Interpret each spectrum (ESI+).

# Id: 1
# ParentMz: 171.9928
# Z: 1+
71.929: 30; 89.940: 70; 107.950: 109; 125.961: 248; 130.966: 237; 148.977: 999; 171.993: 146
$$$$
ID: Reads as inorganic or metal-containing ion. Estimated probability 0.80. Observed at 2.6 min.

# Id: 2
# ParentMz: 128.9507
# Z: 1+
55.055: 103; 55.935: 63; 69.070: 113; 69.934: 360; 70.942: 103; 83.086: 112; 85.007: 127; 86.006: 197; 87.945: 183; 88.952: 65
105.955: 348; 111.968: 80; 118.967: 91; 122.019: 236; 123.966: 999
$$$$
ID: No confident formula. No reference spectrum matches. Observed at 2.6 min.

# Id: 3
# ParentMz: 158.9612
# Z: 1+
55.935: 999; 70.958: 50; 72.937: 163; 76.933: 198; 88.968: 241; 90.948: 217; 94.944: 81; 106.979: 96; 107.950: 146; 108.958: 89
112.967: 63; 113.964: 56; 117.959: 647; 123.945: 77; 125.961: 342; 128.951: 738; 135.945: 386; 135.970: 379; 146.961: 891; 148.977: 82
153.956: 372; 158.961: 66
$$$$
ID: Reads as inorganic or metal-containing ion. Estimated probability 0.80. Observed at 2.6 min.

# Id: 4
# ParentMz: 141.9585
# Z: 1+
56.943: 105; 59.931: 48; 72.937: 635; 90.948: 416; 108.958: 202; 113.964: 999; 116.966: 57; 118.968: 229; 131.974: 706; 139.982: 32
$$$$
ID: Reads as inorganic or metal-containing ion. Estimated probability 0.80. Observed at 2.8 min.

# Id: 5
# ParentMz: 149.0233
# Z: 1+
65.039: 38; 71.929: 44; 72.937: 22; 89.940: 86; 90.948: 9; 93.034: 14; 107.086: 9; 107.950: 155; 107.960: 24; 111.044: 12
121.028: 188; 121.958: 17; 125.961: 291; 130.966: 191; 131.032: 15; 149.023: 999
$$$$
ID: Reads as inorganic or metal-containing ion. Estimated probability 0.80. Observed at 2.8 min.

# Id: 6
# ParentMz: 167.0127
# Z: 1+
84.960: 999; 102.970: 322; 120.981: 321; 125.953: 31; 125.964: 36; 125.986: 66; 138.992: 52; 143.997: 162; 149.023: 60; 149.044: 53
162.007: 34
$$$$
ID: Reads as inorganic or metal-containing ion. Estimated probability 0.80. Observed at 2.9 min.

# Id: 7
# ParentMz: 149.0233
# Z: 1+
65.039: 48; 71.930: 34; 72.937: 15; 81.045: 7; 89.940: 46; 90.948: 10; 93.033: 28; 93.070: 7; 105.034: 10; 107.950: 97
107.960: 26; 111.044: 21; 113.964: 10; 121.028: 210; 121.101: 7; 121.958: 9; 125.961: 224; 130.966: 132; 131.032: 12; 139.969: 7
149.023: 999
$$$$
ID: Reads as inorganic or metal-containing ion. Estimated probability 0.80. Observed at 3.2 min.

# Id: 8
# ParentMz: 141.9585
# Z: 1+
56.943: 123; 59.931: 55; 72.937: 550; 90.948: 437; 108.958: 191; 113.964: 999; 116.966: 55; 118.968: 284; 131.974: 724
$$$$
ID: Reads as inorganic or metal-containing ion. Estimated probability 0.80. Observed at 3.2 min.

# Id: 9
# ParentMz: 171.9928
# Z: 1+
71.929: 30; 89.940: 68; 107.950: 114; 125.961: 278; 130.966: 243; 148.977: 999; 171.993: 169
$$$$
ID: Reads as inorganic or metal-containing ion. Estimated probability 0.80. Observed at 3.3 min.

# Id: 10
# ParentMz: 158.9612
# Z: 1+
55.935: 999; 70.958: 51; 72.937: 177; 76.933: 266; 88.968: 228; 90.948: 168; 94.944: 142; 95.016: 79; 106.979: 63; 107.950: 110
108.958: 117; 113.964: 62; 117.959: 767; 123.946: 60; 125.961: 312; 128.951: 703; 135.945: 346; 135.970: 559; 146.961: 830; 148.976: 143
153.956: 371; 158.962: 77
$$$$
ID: Reads as inorganic or metal-containing ion. Estimated probability 0.80. Observed at 3.3 min.

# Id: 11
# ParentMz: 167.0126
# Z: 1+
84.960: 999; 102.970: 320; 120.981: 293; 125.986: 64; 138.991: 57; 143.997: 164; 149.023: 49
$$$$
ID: Reads as inorganic or metal-containing ion. Estimated probability 0.80. Observed at 3.6 min.

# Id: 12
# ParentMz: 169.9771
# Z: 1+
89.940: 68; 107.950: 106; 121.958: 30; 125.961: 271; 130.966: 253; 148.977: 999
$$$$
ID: Reads as inorganic or metal-containing ion. Estimated probability 0.80. Observed at 3.6 min.

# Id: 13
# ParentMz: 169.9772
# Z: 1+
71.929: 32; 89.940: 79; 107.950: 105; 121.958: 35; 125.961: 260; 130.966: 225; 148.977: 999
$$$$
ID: Reads as inorganic or metal-containing ion. Estimated probability 0.80. Observed at 3.9 min.

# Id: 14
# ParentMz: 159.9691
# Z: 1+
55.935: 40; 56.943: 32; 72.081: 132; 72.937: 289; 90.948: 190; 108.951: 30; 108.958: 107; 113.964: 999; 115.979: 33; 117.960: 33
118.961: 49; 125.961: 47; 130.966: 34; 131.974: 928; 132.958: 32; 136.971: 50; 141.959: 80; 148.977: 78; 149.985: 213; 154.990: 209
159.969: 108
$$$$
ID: Reads as inorganic or metal-containing ion. Estimated probability 0.80. Observed at 4.0 min.

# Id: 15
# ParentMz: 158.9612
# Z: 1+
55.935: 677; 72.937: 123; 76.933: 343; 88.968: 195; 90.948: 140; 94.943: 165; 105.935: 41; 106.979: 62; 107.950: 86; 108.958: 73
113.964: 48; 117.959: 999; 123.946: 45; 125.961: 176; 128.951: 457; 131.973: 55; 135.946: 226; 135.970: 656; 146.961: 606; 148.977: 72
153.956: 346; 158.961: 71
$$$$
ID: Reads as inorganic or metal-containing ion. Estimated probability 0.80. Observed at 4.0 min.

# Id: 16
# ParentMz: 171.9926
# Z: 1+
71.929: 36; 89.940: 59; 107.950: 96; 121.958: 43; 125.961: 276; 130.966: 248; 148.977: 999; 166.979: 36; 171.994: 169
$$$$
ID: Reads as inorganic or metal-containing ion. Estimated probability 0.80. Observed at 4.3 min.

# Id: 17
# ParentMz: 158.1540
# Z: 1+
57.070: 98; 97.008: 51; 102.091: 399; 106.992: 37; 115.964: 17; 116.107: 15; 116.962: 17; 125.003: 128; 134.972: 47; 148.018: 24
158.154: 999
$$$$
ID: Likely formula C9H19NO ([M+H]+, ion C9H20NO+). Estimated probability 0.90. Observed at 4.6 min.
Assigned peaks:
  158.154 C9H20NO+ (precursor)
  102.091 C5H12NO+ (loss of C4H8)
  57.070 C4H9+ (loss of C5H11NO)

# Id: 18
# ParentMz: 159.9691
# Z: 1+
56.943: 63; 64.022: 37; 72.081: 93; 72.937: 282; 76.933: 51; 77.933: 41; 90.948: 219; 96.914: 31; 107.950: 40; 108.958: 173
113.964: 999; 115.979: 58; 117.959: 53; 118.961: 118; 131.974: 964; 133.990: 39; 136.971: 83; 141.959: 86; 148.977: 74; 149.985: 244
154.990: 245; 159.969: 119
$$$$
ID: Reads as inorganic or metal-containing ion. Estimated probability 0.80. Observed at 4.8 min.

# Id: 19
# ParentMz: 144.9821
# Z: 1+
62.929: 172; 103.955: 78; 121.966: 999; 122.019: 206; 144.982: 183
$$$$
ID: Reads as inorganic or metal-containing ion. Estimated probability 0.80. Observed at 4.9 min.

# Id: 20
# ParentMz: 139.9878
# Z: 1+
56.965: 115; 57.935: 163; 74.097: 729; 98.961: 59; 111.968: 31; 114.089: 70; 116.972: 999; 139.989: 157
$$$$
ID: Reads as inorganic or metal-containing ion. Estimated probability 0.80. Observed at 5.1 min.

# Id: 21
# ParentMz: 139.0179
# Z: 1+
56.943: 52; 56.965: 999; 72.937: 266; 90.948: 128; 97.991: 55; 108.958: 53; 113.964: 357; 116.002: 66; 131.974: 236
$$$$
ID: Reads as inorganic or metal-containing ion. Estimated probability 0.80. Observed at 5.4 min.

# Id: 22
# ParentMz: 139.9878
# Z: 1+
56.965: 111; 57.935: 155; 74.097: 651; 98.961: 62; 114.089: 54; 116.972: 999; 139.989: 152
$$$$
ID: Reads as inorganic or metal-containing ion. Estimated probability 0.80. Observed at 5.4 min.

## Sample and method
Acquired on: Q Exactive
Study design: Plasma and cerebrospinal fluid from people with HIV-associated neurocognitive disorder were analysed on a Q Exactive with three different LC columns (C8, C18, polar C18). The design is a column comparison test rather than a biological comparison.
Sample: method: positive mode, C18 column, Q Exactive; run type: blank
Data set: HIV-Associated Neurocognitive Disorder Column Test
Accession: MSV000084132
